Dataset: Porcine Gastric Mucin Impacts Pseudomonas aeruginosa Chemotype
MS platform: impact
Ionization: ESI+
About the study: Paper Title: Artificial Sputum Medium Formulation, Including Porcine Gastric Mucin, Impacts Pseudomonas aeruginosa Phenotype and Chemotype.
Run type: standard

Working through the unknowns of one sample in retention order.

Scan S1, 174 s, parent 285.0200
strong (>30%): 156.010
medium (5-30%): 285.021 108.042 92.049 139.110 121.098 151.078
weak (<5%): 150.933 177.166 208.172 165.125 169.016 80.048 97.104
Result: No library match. Tentative formulas, best first: C10H10ClN4O2S+ (score 0.14, explains 45%).

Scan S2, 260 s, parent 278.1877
strong (>30%): 191.085 [C15H11+] 233.132 [C18H17+] 218.108 [C17H14+•] 117.069 [C9H9+] 205.100 [C16H13+] 105.069 [C8H9+] 155.085 [C12H11+] 179.085 [C14H11+] 203.084 204.092 [C16H12+•] 91.053 [C7H7+]
medium (5-30%): 129.069 [C10H9+] 278.190 [precursor] 115.052
Result: Ion formula probably C20H24N+. A better scan would help confirm this. Estimated probability 0.69.

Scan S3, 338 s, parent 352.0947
strong (>30%): 268.096 [C16H14NO3+] 212.107 [C14H14NO+] 280.063
medium (5-30%): 333.112 319.097 305.080 [C17H16KNO2+•] 184.106 240.064 [C14H10NO3+] 325.066 155.896 101.104
weak (<5%): 149.017 97.097 242.849
Result: Likely Coumarin 314, CCOC(=O)c1cc2cc3c4c(c2oc1=O)CCCN4CCC3 (C18H19NO4, [M+K]+). This ion alone may not settle the call. Estimated probability 0.76.

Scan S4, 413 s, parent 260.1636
strong (>30%): 260.163 [precursor] 175.062 [C10H9NO2+•]
medium (5-30%): 147.065 188.069 [C11H10NO2+] 84.957
weak (<5%): 130.064 [C9H8N+] 143.995 133.052 190.085 105.066 97.987 148.084 161.986 173.094
Result: C16H22NO2+; most likely C16H21NO2 as [M+H]+. No structure assigned. A better scan would help confirm this. Estimated probability 0.90.
Ranked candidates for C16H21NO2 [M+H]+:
2-heptyl-3-hydroxy-4(1H)-Quinolone, CCCCCCCc1nc2ccccc2c(O)c1O: 27%
3-hexyl-5-methoxy-2H-isoquinolin-1-one, CCCCCCc1cc2c(OC)cccc2c(=O)[nH]1: 4%
not listed: 69%

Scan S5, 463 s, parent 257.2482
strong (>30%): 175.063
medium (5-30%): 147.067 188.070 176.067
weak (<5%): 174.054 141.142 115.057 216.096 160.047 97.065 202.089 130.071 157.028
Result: Ion formula probably C16H33O2+. A better scan would help confirm this. Much of the strong signal is not assigned to this ion.

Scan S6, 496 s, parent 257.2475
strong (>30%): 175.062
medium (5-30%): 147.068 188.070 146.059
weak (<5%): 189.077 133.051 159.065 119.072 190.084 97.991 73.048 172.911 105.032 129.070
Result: Ion formula probably C16H33O2+. A better scan would help confirm this. Much of the strong signal is not assigned to this ion.

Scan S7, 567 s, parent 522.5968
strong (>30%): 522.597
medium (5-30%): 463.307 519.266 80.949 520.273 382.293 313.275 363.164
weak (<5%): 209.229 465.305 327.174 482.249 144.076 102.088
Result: Ion formula probably C36H76N+.

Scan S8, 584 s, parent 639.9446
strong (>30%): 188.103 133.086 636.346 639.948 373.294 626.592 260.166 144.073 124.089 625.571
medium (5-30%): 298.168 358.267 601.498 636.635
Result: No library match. Formula: undetermined. Small ions: 133.086 C6H13O3+. Commonly read as 133.086 (polyethylene glycol unit), though other structures fit.

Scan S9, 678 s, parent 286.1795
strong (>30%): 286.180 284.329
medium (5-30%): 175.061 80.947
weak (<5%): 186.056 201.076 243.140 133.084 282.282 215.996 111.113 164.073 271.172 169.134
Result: Ion formula probably C18H24NO2+.

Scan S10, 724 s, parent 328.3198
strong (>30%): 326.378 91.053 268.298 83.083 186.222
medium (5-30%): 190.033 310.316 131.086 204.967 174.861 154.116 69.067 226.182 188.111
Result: Ion formula probably C20H42NO2+. Much of the strong signal is not assigned to this ion.

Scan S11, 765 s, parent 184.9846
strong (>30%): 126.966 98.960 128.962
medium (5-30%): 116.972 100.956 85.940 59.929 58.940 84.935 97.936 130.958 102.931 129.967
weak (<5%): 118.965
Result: Reads as inorganic or metal-containing ion. Estimated probability 0.80.

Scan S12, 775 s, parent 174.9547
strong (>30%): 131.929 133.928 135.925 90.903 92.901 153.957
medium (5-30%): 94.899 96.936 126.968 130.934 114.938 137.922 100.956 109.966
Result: Reads as inorganic or metal-containing ion. A better scan would help confirm this. Estimated probability 0.77.

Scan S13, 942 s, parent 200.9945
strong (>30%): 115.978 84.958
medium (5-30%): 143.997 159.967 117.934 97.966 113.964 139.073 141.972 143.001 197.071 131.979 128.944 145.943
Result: Reads as inorganic or metal-containing ion. Estimated probability 0.80.
